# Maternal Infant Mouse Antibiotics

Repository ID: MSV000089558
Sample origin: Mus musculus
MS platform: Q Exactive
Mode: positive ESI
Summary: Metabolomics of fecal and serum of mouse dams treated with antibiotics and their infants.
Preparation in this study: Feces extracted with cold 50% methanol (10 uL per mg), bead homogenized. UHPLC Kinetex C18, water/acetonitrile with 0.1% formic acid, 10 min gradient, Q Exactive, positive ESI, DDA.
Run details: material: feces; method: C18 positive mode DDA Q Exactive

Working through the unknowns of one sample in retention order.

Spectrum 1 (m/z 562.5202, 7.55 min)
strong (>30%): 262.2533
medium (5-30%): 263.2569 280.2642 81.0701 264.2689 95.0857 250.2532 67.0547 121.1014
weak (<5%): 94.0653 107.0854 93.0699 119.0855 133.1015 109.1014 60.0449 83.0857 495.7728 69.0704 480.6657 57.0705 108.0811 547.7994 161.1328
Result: Tentatively the lipid Cer 36:3;O2 (C36H67NO3, [M+H]+).
Peaks: 280.2642 C18H34NO+ | 264.2689 C18H34N+ | 262.2533 C18H32N+ | 250.2532 C17H32N+ | 121.1014 C9H13+ | 95.0857 C7H11+ | 94.0653 C6H8N+ | 81.0701 C6H9+ | 67.0547 C5H7+

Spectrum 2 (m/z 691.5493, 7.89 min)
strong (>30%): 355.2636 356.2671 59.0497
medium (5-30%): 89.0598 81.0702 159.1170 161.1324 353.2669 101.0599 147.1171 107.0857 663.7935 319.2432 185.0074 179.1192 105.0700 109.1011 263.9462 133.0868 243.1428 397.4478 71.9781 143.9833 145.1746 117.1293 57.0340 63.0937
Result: C40H76NaO7+; most likely C40H76O7 as [M+Na]+. No structure assigned. Another ion of the same compound would help confirm this.
Peaks: 355.2636 C24H35O2+ | 353.2669 C19H38NaO4+ | 319.2432 C24H31+ | 161.1324 C12H17+ | 159.1170 C12H15+ | 147.1171 C11H15+ | 109.1011 C8H13+ | 107.0857 C8H11+ | 105.0700 C8H9+ | 101.0599 C5H9O2+ | 81.0702 C6H9+ | 59.0497 C3H7O+ | 57.0340 C3H5O+

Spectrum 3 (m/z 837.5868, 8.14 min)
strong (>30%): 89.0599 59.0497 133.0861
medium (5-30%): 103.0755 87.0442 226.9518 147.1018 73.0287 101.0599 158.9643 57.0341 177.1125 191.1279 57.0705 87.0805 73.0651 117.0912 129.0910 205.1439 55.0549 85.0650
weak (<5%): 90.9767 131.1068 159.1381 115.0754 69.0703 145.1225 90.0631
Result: By mass alone: 147.1018 C7H15O3+, 133.0861 C6H13O3+, 129.0910 C7H13O2+, 117.0912 C6H13O2+, 103.0755 C5H11O2+, 101.0599 C5H9O2+, 89.0599 C4H9O2+, 87.0805 C5H11O+, 87.0442 C4H7O2+, 85.0650 C5H9O+, 73.0651 C4H9O+, 73.0287 C3H5O2+, 59.0497 C3H7O+, 57.0341 C3H5O+. Often a marker: 133.0861 (polyethylene glycol unit), 89.0599 (polyethylene glycol unit); isomers are possible. No formula scored well. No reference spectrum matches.

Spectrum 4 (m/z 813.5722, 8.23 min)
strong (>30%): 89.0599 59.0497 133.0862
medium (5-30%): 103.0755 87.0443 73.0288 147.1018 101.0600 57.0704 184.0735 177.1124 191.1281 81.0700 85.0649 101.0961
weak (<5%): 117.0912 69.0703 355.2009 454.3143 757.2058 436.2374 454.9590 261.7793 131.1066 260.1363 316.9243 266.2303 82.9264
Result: By mass alone: 147.1018 C7H15O3+, 133.0862 C6H13O3+, 103.0755 C5H11O2+, 101.0961 C6H13O+, 101.0600 C5H9O2+, 89.0599 C4H9O2+, 87.0443 C4H7O2+, 85.0649 C5H9O+, 81.0700 C6H9+, 73.0288 C3H5O2+, 59.0497 C3H7O+, 57.0704 C4H9+. Often a marker: 133.0862 (polyethylene glycol unit), 89.0599 (polyethylene glycol unit); isomers are possible. No formula scored well. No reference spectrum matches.
